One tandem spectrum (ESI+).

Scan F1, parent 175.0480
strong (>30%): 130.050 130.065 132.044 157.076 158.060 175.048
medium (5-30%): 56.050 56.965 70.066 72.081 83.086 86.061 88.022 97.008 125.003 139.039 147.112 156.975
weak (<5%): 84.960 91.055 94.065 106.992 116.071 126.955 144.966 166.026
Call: The ion is C7H8N2NaO2+. Another ion of the same compound would help confirm this. Elutes at 2.8 min.

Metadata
Species: Homo sapiens
Study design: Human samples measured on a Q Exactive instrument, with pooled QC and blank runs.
Method: Q Exactive
Data set: data grenoble-08-06-2020-blabla
Repository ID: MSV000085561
